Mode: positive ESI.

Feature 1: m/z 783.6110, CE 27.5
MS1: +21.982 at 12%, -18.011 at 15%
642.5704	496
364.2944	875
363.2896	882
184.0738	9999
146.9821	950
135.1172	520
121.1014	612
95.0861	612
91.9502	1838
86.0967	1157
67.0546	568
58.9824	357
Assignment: Fragments with one fitting formula: 135.1172 C10H15+, 121.1014 C9H13+, 95.0861 C7H11+, 86.0967 C5H12N+, 67.0546 C5H7+. Eluted at 16.0 min.

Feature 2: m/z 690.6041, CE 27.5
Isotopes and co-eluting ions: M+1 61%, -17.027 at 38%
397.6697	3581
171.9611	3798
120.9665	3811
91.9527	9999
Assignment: Likely inorganic or metal-containing ion. Eluted at 15.6 min.

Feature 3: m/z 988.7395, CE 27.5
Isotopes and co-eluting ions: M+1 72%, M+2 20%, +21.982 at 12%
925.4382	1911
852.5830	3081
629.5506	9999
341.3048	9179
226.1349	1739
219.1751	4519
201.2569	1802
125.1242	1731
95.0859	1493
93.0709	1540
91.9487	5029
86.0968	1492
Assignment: Fragments with one fitting formula: 95.0859 C7H11+, 93.0709 C7H9+, 86.0968 C5H12N+. Eluted at 15.7 min.

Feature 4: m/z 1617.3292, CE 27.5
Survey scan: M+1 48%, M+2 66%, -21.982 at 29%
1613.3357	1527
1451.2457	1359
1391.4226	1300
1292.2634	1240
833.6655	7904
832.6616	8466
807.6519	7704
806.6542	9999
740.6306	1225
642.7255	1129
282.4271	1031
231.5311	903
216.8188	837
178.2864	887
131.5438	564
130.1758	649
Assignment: Best ion formula, uncertain: C92H184N3O14P2+. This ion alone may not settle the call. Some main peaks are unassigned, so the spectrum may be mixed. Eluted at 15.4 min.

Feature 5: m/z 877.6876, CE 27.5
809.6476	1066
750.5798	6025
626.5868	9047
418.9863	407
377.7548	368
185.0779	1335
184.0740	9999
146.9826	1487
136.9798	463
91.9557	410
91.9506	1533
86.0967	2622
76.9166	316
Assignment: Likely the lipid PC O-44:6 (C52H94NO7P, [M+H]+). The selected precursor is its M+1 isotope peak. The spectrum may be mixed. Eluted at 15.3 min.

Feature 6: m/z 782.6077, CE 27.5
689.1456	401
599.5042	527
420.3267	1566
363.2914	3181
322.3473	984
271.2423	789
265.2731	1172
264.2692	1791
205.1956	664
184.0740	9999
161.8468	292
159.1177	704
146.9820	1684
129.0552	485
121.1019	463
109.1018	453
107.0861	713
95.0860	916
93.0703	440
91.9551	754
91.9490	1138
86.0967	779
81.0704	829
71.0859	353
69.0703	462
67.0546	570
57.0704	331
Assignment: Best ion formula, uncertain: C45H85NO7P+. The spectrum may be mixed. Eluted at 15.9 min.

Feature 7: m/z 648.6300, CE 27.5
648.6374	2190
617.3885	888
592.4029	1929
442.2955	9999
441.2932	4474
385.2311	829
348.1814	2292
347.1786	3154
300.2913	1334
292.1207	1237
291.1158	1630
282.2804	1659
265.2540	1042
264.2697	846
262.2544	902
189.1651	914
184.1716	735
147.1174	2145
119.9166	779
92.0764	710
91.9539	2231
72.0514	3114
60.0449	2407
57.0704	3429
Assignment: Best ion formula, uncertain: C42H82NO3+. This scan alone may not settle the call. The spectrum may be mixed. Eluted at 15.7 min.

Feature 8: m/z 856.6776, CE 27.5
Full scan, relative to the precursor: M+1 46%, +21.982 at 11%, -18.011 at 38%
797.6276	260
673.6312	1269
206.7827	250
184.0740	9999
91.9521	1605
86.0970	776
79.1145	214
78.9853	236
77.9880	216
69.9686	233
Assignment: Best ion formula, uncertain: C49H95NO8P+. Eluted at 15.9 min.

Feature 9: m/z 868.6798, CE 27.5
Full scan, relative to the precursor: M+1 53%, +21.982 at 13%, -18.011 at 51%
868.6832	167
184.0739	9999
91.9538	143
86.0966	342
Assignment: C50H95NO8P+; most likely C50H94NO8P as [M+H]+. No structure assigned. Eluted at 15.6 min.

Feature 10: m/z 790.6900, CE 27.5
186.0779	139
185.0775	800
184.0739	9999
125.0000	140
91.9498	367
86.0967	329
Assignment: Lipid SM 40:0;O2 (C45H93N2O6P, [M+H]+); chains and positions are not fixed. The selected precursor is its M+1 isotope peak. The spectrum may be mixed. Eluted at 15.7 min.

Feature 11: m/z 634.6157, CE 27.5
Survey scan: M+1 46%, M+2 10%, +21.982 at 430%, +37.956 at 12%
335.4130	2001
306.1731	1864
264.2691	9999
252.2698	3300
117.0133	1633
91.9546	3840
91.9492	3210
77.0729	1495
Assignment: Tentatively the lipid Cer 41:1;O3 (C41H81NO4, [M+H-H2O]+). Some main peaks are unassigned, so the spectrum may be mixed. Eluted at 15.8 min.

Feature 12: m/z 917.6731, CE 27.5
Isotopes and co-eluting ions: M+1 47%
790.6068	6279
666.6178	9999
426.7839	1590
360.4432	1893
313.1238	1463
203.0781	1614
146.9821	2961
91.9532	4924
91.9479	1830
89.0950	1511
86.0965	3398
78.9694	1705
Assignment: Fragments with one fitting formula: 89.0950 C5H13O+, 86.0965 C5H12N+. Eluted at 15.8 min.

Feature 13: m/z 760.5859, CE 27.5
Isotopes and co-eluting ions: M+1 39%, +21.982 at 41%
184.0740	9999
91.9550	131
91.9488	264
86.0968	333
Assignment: Best ion formula, uncertain: C42H83NO8P+. Eluted at 15.9 min.

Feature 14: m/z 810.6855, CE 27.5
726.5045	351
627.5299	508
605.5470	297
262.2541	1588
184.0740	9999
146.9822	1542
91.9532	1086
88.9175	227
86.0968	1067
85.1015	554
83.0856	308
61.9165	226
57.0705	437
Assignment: Fragments with one fitting formula: 86.0968 C5H12N+, 85.1015 C6H13+. The spectrum may be mixed. Eluted at 15.8 min.

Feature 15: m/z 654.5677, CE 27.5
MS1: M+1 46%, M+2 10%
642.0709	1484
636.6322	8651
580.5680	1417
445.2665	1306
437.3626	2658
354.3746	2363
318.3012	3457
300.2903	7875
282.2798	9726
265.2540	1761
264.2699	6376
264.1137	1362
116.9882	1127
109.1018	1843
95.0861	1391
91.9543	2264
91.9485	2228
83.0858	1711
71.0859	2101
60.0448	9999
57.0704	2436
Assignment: Losses from the precursor: C2H2O3 to 580.5680. Ion formula C39H76NO6+; adduct and structure open. This scan alone may not settle the call. Eluted at 15.4 min.

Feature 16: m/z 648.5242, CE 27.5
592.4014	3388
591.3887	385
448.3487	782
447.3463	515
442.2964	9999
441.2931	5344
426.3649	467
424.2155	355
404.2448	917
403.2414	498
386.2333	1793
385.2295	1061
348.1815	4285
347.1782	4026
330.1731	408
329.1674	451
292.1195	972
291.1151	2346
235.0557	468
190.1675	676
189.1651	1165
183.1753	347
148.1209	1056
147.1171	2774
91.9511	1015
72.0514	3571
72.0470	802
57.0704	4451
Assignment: Fragments with one fitting formula: 147.1171 C11H15+, 57.0704 C4H9+. The spectrum may be mixed. Eluted at 15.6 min.

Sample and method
Sample origin: Mus musculus
Acquired on: Thermo Q Exactive Orbitrap
Study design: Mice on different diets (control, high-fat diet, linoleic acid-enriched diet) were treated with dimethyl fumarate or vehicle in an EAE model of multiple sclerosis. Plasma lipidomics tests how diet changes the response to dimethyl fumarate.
Sample: medium: linoleic acid-enriched diet; treatment: vehicle; material: blood plasma; diet: LA; sample source: Plasma
Project: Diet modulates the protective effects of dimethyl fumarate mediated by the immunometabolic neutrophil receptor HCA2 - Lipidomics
